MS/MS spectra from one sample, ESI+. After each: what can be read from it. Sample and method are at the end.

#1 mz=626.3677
strong (>30%): 107.0488 [C7H7O+] 177.1267 [C12H17O+] 309.1471 [C20H21O3+]
medium (5-30%): 83.0852 [C6H11+] 178.1314 185.0958 [C13H13O+] 263.1455 279.1364 [C19H19O2+] 281.1502 291.1339 297.1487 327.1577 [C20H23O4+] 411.3604 [C29H47O+] 415.2061 521.2870 [C32H41O6+]
weak (<5%): 195.1306 215.1079 310.1507
Ion formula probably C36H52NO8+. Estimated probability 0.51. tR 10.6 min.

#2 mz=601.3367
strong (>30%): 327.1599 415.2102 [C24H31O6+] 433.2197 [C24H33O7+]
medium (5-30%): 135.0795 [C9H11O+] 143.0848 [C11H11+] 161.0601 165.0914 171.0783 173.0947 [C12H13O+] 175.0751 [C11H11O2+] 213.1265 [C15H17O+] 216.1132 [C14H16O2+•] 230.1301 241.1212 [C16H17O2+] 269.1148 [C17H17O3+] 313.1790 [C20H25O3+] 416.2133 434.2281 [C24H34O7+•]
Ion formula probably C34H49O9+. Estimated probability 0.57. tR 10.4 min.

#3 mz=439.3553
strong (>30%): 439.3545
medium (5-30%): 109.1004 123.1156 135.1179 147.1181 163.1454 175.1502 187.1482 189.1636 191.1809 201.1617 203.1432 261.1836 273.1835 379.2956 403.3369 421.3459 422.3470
Composition C30H47O2+; not identified further. tR 10.7 min.

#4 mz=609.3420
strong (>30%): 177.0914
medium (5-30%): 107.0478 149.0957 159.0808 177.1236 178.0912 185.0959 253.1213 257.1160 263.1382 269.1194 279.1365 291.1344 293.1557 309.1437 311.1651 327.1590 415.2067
By mass alone: 149.0957 C10H13O+. Formula: undetermined. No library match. tR 10.5 min.

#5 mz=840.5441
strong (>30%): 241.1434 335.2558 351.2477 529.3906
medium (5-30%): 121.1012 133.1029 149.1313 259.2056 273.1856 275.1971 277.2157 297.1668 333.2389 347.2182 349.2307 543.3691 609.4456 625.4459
By mass alone: 149.1313 C11H17+. Formula: undetermined. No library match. tR 10.4 min.

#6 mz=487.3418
strong (>30%): 469.3294 [C30H45O4+ loss of H2O] 487.3405 [C30H47O5+ precursor]
medium (5-30%): 453.3372 470.3321
weak (<5%): 107.0849 [C8H11+] 109.1006 [C8H13+] 135.0819 159.1152 [C12H15+] 171.1151 [C13H15+] 177.1297 215.1793 [C16H23+] 325.2156 [C22H29O2+] 435.3282 437.3400 439.3541 451.3238 452.3248 471.3399
C30H47O5+; most likely C30H46O5 as [M+H]+. No structure assigned. Estimated probability 0.73. tR 10.7 min.

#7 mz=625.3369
strong (>30%): 107.0490 [C7H7O+] 133.0644 [C9H9O+] 147.1172 175.1107 [C12H15O+] 177.1277 193.1222 [C12H17O2+] 203.1429 [C14H19O+] 327.1536 415.2090 [C24H31O6+] 433.2206 [C24H33O7+]
medium (5-30%): 105.0708 171.0800 [C12H11O+] 173.0954 [C12H13O+] 216.1131 [C14H16O2+•] 241.1206 [C16H17O2+] 269.1176 309.1471 [C20H21O3+] 405.1902 [C22H29O7+]
Ion formula probably C36H49O9+. Estimated probability 0.53. tR 10.7 min.

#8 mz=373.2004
strong (>30%): 217.1228 295.1677 [C20H23O2+ loss of C2H6O3] 313.1787 [C20H25O3+ loss of C2H4O2]
medium (5-30%): 109.0996 123.0422 133.1010 149.0959 [C10H13O+] 199.1117 211.1090 225.1249 253.1213 [C17H17O2+] 265.2519 267.1735 [C19H23O+] 296.1746 314.1797 339.2879
weak (<5%): 177.0903 [C11H13O2+] 355.1878 [C22H27O4+ loss of H2O]
C22H29O5+; most likely C22H28O5 as [M+H]+. No structure assigned. Estimated probability 0.82. tR 10.5 min.

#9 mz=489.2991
strong (>30%): 177.1269 [C12H17O+]
medium (5-30%): 107.0486 [C7H7O+] 178.1285 295.1683 [C20H23O2+] 471.2922 489.2980 [C32H41O4+ precursor]
Ion formula probably C32H41O4+. Another ion of the same compound would help confirm this. Estimated probability 0.89. tR 10.8 min.

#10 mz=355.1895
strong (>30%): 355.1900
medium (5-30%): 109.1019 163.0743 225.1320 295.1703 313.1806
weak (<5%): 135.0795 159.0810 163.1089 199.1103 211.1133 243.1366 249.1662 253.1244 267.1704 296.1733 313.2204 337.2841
Ion formula probably C22H27O4+. tR 10.5 min.

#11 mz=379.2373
strong (>30%): 250.0857 [C16H12NO2+]
medium (5-30%): 232.0753 251.0868
[M+NH4]+ of C24H27NO2; best candidate, uncertain: Octocrylene, CCCCC(CC)COC(=O)C(C#N)=C(c1ccccc1)c1ccccc1. Class: Benzene and substituted derivatives. Estimated probability 0.65. tR 10.8 min.
Candidates for C24H27NO2 [M+NH4]+, with the chance of each: 0.65 Octocrylene, CCCCC(CC)COC(=O)C(C#N)=C(c1ccccc1)c1ccccc1 | 0.35 something else

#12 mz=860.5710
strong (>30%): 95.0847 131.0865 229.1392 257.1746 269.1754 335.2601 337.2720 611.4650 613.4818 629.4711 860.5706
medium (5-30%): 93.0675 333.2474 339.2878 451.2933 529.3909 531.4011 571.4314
By mass alone: 95.0847 C7H11+. Formula: undetermined. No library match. tR 10.7 min.

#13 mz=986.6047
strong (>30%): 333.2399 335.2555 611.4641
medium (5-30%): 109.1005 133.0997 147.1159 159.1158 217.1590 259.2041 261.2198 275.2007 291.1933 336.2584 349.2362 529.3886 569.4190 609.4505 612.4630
By mass alone: 159.1158 C12H15+, 147.1159 C11H15+, 109.1005 C8H13+. Formula: undetermined. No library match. tR 10.7 min.

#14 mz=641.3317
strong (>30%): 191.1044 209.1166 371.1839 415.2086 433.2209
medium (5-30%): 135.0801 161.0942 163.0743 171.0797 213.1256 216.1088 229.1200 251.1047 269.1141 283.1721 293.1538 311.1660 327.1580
By mass alone: 135.0801 C9H11O+. Formula: undetermined. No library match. tR 10.7 min.

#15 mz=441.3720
strong (>30%): 423.3618 [C30H47O+ loss of H2O] 441.3711 [C30H49O2+ precursor]
medium (5-30%): 95.0866 121.1016 149.1324 [C11H17+] 191.1796 285.2556 [C21H33+] 303.2658 [C21H35O+] 405.3525 422.3488 424.3624
weak (<5%): 123.1177 147.1146 165.1260 [C11H17O+] 175.1488 205.1935 [C15H25+] 217.1586 217.1941 [C16H25+]
C30H49O2+; most likely C30H48O2 as [M+H]+. No structure assigned. Class: Prenol lipids. This scan alone may not settle the call. Estimated probability 0.79. tR 10.5 min.

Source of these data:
Organism: Euphorbia amygdaloides
Instrument: Maxis II q-TOF
Preparation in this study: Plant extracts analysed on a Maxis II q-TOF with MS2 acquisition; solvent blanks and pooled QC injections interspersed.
Data set: Various plant parts
